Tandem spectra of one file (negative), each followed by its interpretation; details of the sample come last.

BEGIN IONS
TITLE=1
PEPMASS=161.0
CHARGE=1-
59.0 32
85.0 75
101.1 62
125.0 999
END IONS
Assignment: Composition C6H3Cl2O-; not identified further. This scan alone may not settle the call. Eluted at 43.2 min. CE 35.

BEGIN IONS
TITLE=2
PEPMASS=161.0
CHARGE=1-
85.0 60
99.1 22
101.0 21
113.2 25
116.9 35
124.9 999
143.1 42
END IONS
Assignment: Likely inorganic or metal-containing ion. (p = 0.65). Eluted at 43.2 min. CE 35.

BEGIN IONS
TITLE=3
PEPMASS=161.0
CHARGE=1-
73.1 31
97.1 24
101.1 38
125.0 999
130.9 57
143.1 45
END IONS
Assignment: Composition C6H3Cl2O-; not identified further. This scan alone may not settle the call. Eluted at 43.3 min. CE 35.

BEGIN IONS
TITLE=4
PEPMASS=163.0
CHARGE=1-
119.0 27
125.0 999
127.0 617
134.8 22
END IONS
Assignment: Best ion formula, uncertain: C6H3Cl2O-. The selected precursor is its M+2 isotope peak. Eluted at 43.3 min. CE 35.

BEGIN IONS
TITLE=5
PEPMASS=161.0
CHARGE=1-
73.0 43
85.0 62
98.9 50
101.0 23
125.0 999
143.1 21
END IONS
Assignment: Likely inorganic or metal-containing ion. (p = 0.65). Eluted at 43.3 min. CE 35.

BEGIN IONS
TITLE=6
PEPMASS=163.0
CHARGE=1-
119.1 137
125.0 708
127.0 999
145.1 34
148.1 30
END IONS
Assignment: Best ion formula, uncertain: C6H3Cl2O-. The selected precursor is its M+2 isotope peak. Eluted at 43.3 min. CE 35.

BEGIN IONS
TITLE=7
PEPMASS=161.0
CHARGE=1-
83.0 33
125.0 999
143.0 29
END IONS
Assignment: Composition C6H3Cl2O-; not identified further. This scan alone may not settle the call. Eluted at 43.3 min. CE 35.

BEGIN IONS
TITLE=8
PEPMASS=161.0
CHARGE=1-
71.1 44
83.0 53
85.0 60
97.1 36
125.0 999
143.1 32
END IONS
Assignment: Composition C6H3Cl2O-; not identified further. This scan alone may not settle the call. Eluted at 43.3 min. CE 35.

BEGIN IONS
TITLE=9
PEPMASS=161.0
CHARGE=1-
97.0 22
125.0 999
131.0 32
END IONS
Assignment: Best ion formula, uncertain: C6H3Cl2O-. Possibly formed in the source. Eluted at 43.4 min. CE 35.

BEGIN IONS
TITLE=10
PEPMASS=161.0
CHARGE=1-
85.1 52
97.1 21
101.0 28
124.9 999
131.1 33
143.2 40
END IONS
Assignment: Likely inorganic or metal-containing ion. Possibly formed in the source. (p = 0.80). Eluted at 43.4 min. CE 35.

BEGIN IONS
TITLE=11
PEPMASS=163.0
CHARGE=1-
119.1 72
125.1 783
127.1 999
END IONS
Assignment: Best ion formula, uncertain: C6H3Cl2O-. The selected precursor is its M+2 isotope peak. Eluted at 43.4 min. CE 35.

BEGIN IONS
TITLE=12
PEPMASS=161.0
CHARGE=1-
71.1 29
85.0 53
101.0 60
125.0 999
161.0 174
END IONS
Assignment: Composition C6H3Cl2O-; not identified further. This scan alone may not settle the call. Eluted at 43.4 min. CE 35.

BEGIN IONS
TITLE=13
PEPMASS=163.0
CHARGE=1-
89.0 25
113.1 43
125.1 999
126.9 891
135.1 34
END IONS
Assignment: Best ion formula, uncertain: C6H3Cl2O-. The selected precursor is its M+2 isotope peak. Eluted at 43.4 min. CE 35.

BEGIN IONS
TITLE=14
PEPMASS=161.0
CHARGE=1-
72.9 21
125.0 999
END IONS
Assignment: Composition C6H3Cl2O-; not identified further. This scan alone may not settle the call. Eluted at 43.5 min. CE 35.

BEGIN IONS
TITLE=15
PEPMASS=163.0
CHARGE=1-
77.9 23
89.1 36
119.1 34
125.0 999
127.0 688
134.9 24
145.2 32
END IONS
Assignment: Best ion formula, uncertain: C6H3Cl2O-. The selected precursor is its M+2 isotope peak. Eluted at 43.5 min. CE 35.

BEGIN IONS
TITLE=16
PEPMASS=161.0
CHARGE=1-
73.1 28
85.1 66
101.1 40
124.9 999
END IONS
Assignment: Composition C6H3Cl2O-; not identified further. This scan alone may not settle the call. Eluted at 43.5 min. CE 35.

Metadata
Listed for the study as a whole: Jatropha curcas, blank sample
MS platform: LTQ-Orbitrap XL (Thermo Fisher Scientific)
Sample metadata: dev stage: stage 1 (female flower-buds); isolate: KDRI2022_SE15_JC0001; organism: Jatropha curcas; tissue: fruit
Title: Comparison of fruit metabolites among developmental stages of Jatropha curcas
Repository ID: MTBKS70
